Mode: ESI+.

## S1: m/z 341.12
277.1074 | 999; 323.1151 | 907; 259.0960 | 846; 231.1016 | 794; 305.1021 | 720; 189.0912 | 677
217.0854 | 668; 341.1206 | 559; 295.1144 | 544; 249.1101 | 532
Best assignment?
Probably not a sample metabolite as such: calcium adduct ion, CaC14H25N2O3S+. Observed at 232 s.

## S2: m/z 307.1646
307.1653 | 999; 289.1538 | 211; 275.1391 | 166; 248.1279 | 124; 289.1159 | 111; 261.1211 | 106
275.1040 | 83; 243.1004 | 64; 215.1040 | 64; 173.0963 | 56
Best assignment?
No confident formula. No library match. Observed at 232 s.

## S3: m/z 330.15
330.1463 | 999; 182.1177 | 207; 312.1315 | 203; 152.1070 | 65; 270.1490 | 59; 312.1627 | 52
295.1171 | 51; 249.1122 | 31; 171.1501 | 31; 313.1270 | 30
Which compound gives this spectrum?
Fragments with one fitting formula: 152.1070 C9H14NO+. No confident formula. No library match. Observed at 233 s.

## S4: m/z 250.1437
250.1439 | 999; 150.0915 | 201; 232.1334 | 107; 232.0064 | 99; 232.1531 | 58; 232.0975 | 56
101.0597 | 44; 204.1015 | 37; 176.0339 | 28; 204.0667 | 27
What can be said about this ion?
Fragments with one fitting formula: 150.0915 C9H12NO+, 101.0597 C5H9O2+. No confident formula. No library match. Observed at 236 s.

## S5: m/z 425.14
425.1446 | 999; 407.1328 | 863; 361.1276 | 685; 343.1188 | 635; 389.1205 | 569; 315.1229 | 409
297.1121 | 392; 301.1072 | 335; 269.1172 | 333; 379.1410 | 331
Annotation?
Probably not a sample metabolite as such: calcium adduct ion, CaC15H31NO8S+. Observed at 237 s.

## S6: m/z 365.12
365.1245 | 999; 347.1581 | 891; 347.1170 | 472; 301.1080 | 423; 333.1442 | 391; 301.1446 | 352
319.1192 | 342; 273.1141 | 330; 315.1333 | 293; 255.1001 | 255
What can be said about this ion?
Probably not a sample metabolite as such: calcium adduct ion, CaC16H25N2O3S+. Observed at 238 s.

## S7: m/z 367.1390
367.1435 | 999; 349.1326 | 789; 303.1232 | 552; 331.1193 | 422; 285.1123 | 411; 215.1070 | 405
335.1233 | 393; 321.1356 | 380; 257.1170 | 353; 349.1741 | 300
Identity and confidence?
No confident formula. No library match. Observed at 239 s.

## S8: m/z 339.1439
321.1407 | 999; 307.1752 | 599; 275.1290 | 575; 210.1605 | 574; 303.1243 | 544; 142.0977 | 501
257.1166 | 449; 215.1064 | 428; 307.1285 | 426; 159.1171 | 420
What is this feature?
Fragments with one fitting formula: 142.0977 C6H12N3O+. No confident formula. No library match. Observed at 241 s.

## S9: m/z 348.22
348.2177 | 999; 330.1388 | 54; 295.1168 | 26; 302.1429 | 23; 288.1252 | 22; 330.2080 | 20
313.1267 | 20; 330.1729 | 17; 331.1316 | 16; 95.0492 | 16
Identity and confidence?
Fragments with one fitting formula: 95.0492 C6H7O+. No confident formula. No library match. Observed at 242 s.

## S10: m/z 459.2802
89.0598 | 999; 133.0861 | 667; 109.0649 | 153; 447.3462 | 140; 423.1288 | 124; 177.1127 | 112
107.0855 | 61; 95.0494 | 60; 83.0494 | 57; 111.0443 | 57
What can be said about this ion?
Fragments with one fitting formula: 111.0443 C6H7O2+, 109.0649 C7H9O+, 107.0855 C8H11+, 95.0494 C6H7O+, 89.0598 C4H9O2+, 83.0494 C5H7O+. No confident formula. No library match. Observed at 242 s.

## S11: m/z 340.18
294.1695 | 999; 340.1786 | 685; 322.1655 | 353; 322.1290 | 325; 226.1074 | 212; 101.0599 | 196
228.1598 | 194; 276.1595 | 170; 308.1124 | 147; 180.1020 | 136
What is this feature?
Probably not a sample metabolite as such: calcium adduct ion, CaC16H30NO4+. Observed at 244 s.

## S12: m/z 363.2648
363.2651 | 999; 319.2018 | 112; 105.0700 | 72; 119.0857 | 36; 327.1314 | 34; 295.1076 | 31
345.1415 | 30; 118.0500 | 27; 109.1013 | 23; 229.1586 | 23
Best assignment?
Fragments with one fitting formula: 119.0857 C9H11+, 118.0500 C4H8NO3+, 109.1013 C8H13+, 105.0700 C8H9+. No confident formula. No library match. Observed at 245 s.

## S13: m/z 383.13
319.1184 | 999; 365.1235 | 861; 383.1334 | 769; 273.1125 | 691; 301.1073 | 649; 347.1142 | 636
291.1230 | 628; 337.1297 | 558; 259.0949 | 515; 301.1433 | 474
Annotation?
Probably not a sample metabolite as such: calcium adduct ion, CaC18H28O4Cl+. Observed at 248 s.

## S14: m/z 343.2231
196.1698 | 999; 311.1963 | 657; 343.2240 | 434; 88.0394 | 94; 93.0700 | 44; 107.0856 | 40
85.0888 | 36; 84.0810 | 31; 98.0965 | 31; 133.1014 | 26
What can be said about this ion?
Fragments with one fitting formula: 88.0394 C3H6NO2+. No confident formula. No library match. Observed at 248 s.

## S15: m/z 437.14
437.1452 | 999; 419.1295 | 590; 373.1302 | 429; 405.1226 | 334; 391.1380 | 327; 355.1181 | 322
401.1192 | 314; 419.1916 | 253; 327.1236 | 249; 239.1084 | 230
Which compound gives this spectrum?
No confident formula. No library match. Observed at 249 s.

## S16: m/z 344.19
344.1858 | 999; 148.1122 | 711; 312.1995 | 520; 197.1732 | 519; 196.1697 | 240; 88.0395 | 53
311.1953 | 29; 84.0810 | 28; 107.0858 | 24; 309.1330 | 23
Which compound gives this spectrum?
Fragments with one fitting formula: 148.1122 C10H14N+, 88.0395 C3H6NO2+. No confident formula. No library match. Observed at 249 s.

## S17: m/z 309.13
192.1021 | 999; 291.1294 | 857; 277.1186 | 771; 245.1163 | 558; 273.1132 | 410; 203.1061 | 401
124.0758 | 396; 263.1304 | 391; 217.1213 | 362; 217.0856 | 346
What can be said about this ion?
Probably not a sample metabolite as such: calcium adduct ion, CaC14H25N2OS+. Observed at 250 s.

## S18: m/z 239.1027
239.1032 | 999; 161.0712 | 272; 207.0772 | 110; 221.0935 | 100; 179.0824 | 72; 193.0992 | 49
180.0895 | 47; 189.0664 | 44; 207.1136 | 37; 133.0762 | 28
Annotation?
Fragments with one fitting formula: 133.0762 C8H9N2+. No confident formula. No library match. Observed at 250 s.

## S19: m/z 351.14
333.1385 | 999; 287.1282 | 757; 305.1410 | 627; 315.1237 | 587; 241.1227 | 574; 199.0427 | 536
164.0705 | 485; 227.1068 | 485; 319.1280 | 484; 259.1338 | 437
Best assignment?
Probably not a sample metabolite as such: calcium adduct ion, CaC18H28O2Cl+. Observed at 252 s.

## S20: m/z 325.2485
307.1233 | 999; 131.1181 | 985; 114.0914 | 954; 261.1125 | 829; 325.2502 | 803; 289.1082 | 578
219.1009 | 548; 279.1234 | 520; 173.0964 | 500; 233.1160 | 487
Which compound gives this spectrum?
Fragments with one fitting formula: 131.1181 C6H15N2O+, 114.0914 C6H12NO+. No confident formula. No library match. Observed at 255 s.

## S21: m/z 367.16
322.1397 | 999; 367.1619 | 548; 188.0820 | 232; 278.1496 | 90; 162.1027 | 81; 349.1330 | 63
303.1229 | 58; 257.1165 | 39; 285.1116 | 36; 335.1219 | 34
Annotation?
Fragments with one fitting formula: 162.1027 C9H12N3+. No confident formula. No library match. Observed at 255 s.

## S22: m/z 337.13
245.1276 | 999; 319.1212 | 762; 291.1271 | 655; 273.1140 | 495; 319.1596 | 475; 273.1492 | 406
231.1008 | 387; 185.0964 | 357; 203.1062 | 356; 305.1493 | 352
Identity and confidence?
No confident formula. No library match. Observed at 256 s.

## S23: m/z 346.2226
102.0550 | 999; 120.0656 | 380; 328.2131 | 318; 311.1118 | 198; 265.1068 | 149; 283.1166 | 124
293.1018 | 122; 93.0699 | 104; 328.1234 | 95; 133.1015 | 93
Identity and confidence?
Fragments with one fitting formula: 120.0656 C4H10NO3+, 102.0550 C4H8NO2+, 93.0699 C7H9+. No confident formula. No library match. Observed at 257 s.

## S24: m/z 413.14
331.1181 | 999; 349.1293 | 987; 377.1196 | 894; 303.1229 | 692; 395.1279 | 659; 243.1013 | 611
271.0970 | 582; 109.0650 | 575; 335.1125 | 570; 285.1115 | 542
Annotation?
Probably not a sample metabolite as such: calcium adduct ion, CaC14H31NO8S+. This scan alone may not settle the call. Observed at 257 s.

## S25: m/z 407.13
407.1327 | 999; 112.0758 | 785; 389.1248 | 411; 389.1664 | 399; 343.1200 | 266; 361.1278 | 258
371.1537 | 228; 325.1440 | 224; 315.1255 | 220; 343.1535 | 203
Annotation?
Probably not a sample metabolite as such: calcium adduct ion, CaC18H27N2O4S+. Observed at 258 s.

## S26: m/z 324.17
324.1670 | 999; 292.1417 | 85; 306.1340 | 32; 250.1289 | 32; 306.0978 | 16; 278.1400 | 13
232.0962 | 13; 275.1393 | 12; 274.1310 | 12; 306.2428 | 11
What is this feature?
Probably not a sample metabolite as such: calcium adduct ion, CaC12H30NO6+. Observed at 261 s.

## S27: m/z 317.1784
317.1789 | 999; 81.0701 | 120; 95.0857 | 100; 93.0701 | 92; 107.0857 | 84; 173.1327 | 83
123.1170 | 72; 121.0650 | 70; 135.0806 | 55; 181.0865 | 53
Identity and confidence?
Fragments with one fitting formula: 173.1327 C13H17+, 123.1170 C9H15+, 107.0857 C8H11+, 95.0857 C7H11+, 93.0701 C7H9+, 81.0701 C6H9+. No confident formula. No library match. Observed at 262 s.

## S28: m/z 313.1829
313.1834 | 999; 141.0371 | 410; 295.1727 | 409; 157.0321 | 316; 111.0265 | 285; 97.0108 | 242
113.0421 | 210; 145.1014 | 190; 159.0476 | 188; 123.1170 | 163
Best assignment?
Fragments with one fitting formula: 123.1170 C9H15+. No confident formula. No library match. Observed at 265 s.

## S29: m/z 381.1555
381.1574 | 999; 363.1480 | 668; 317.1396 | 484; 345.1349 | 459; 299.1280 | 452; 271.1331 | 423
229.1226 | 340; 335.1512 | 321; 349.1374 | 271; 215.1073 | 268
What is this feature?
No confident formula. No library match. Observed at 266 s.

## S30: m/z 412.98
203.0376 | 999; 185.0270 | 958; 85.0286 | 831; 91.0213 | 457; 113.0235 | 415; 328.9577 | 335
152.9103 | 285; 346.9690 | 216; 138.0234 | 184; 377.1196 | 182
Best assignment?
Likely metal adduct ion. Observed at 266 s.

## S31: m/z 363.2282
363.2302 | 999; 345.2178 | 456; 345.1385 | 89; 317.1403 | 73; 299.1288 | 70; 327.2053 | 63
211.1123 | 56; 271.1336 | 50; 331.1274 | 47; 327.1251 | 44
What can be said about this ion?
No confident formula. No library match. Observed at 267 s.

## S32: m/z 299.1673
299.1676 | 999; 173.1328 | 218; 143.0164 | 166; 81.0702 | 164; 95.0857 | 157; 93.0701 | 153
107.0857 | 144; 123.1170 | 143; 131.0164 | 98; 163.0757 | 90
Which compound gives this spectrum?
Fragments with one fitting formula: 123.1170 C9H15+, 107.0857 C8H11+, 95.0857 C7H11+, 93.0701 C7H9+, 81.0702 C6H9+. No confident formula. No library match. Observed at 268 s.

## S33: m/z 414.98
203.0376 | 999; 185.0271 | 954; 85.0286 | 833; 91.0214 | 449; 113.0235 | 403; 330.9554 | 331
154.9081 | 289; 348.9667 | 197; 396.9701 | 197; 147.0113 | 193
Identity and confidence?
Fragments with one fitting formula: 113.0235 C5H5O3+, 85.0286 C4H5O2+. No confident formula. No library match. Observed at 268 s.

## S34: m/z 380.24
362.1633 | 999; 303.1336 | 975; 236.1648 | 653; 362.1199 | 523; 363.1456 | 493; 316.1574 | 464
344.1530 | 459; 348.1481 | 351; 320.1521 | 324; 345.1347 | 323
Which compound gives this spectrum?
Probably not a sample metabolite as such: calcium adduct ion, CaC16H37N4O2Na+. Observed at 268 s.

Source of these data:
Source given for the study: environmental samples
Acquired on: Q Exactive
Study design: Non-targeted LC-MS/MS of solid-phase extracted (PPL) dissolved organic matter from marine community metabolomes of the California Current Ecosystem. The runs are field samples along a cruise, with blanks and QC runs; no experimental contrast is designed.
Material: seawater dissolved organic matter
Method: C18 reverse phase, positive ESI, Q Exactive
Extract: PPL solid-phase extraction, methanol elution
Latitude and longitude as deposited: 34.85 N, 121.49 W
Data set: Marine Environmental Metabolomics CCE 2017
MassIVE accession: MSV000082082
